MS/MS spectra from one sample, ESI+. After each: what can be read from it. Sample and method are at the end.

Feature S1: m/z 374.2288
> 84.081   17 (C5H10N+)
> 86.096   53 (C5H12N+)
> 189.125   25
> 215.137   47 (C10H19N2O3+ (loss of C7H13NO3))
> 243.133   72 (C11H19N2O4+ (loss of C6H13NO2))
> 309.218   22
> 354.218   16
> 355.220   100
> 372.215   34
> 374.228   42 (precursor)
Best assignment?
Best ion formula, uncertain: C17H32N3O6+. A better scan would help confirm this. tR 2.3 min.
Ranked candidates for C17H31N3O6 [M+H]+: Glu-Ile-Leu, CCC(C)C(NC(=O)C(N)CCC(=O)O)C(=O)NC(CC(C)C)C(=O)O: 0.06; Leu-Glu-Ile, CCC(C)C(NC(=O)C(CCC(=O)O)NC(=O)C(N)CC(C)C)C(=O)O: 0.06; Glu-Leu-Ile, CCC(C)C(NC(=O)C(CC(C)C)NC(=O)C(N)CCC(=O)O)C(=O)O: 0.05; Leu-Glu-Leu, CC(C)CC(N)C(=O)NC(CCC(=O)O)C(=O)NC(CC(C)C)C(=O)O: 0.04; other: 0.79

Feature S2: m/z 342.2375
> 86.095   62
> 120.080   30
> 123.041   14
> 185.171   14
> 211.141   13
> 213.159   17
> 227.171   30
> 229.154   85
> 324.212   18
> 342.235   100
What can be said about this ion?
Low-mass fragments fit 120.080 C8H10N+, 86.095 C5H12N+. Possible markers: 120.080 (phenylalanine immonium), 86.095 (leucine or isoleucine immonium). Ranked ion formulas (unconfirmed): C17H32N3O4+ 0.16. tR 2.3 min.

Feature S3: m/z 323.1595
> 86.094   3
> 124.076   17 (C7H10NO+ (loss of C9H13NO4))
> 136.074   11 (C8H10NO+ (loss of C8H13NO4))
> 143.117   8 (C7H15N2O+ (loss of C9H8O4))
> 164.069   42 (C9H10NO2+ (loss of C7H13NO3))
> 165.071   5
> 182.080   100 (C9H12NO3+ (loss of C7H11NO2))
> 183.084   9
> 321.145   3
> 323.160   11 (precursor)
What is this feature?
Best ion formula, uncertain: C16H23N2O5+. A better scan would help confirm this. tR 2.3 min.

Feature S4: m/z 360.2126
> 86.096   30 (C5H12N+)
> 120.081   12 (C8H10N+)
> 129.096   11
> 141.102   13 (C7H13N2O+)
> 201.123   100 (C9H17N2O3+ (loss of C7H13NO3))
> 214.109   13 (C13H14N2O+•)
> 215.125   13
> 229.117   62 (C10H17N2O4+ (loss of C6H13NO2))
> 230.120   16
> 360.214   33 (precursor)
What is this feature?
Best ion formula, uncertain: C16H30N3O6+. tR 2.3 min.
Ranked candidates for C16H29N3O6 [M+H]+: Leu-Asp-Leu, CC(C)CC(N)C(=O)NC(CC(=O)O)C(=O)NC(CC(C)C)C(=O)O: 0.10; Ile-Asp-Ile, CCC(C)C(N)C(=O)NC(CC(=O)O)C(=O)NC(C(=O)O)C(C)CC: 0.07; Asp-Ile-Ile, CCC(C)C(NC(=O)C(NC(=O)C(N)CC(=O)O)C(C)CC)C(=O)O: 0.07; Asp-Leu-Leu, CC(C)CC(NC(=O)C(CC(C)C)NC(=O)C(N)CC(=O)O)C(=O)O: 0.06; Asp-Ile-Leu, CCC(C)C(NC(=O)C(N)CC(=O)O)C(=O)NC(CC(C)C)C(=O)O: 0.05; other: 0.65

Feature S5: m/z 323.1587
> 124.074   27
> 136.076   32 (C8H10NO+ (loss of C8H13NO4))
> 143.118   10 (C7H15N2O+ (loss of C9H8O4))
> 164.070   86 (C9H10NO2+ (loss of C7H13NO3))
> 165.070   6
> 182.080   100 (C9H12NO3+ (loss of C7H11NO2))
> 183.084   20
> 305.150   7
> 321.120   6
> 323.161   6 (precursor)
Best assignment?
Best ion formula, uncertain: C16H23N2O5+. A better scan would help confirm this. tR 2.3 min.

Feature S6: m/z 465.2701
> 86.097   34
> 120.080   61 (C8H10N+)
> 136.073   65
> 207.110   40
> 231.170   41 (C11H23N2O3+)
> 235.106   63 (C12H15N2O3+)
> 253.118   47 (C12H17N2O4+)
> 334.174   61 (C17H24N3O4+ (loss of C6H13NO2))
> 360.222   22
> 465.268   100 (precursor)
Identity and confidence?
Best ion formula, uncertain: C23H37N4O6+. A better scan would help confirm this. tR 2.3 min.

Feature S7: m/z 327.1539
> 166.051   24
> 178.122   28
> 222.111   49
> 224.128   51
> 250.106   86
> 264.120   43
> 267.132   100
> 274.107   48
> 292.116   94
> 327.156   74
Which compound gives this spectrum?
Mass differences fit H2O + NH3 to 292.116, C2H4O2 to 267.132. Ranked ion formulas (unconfirmed): C15H23N2O6+ 0.88. The first would be C15H22N2O6 as [M+H]+. Assuming C15H23N2O6+: main product ions: 292.116 C15H18NO5+, 274.107 C15H16NO4+, 267.132 C13H19N2O4+, 250.106 C13H16NO4+, 224.128 C12H18NO3+, 222.111 C12H16NO3+, 178.122 C11H16NO+. tR 2.3 min.

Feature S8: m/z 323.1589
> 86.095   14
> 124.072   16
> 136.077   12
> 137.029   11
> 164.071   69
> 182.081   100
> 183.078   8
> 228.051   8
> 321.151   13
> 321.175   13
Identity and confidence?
Best ion formula, uncertain: C16H23N2O5+. tR 2.3 min.

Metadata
Species: Mus musculus
Instrument: maXis
Material: feces
Treatment: control with PIC
Data set: CalTech murine model autism study
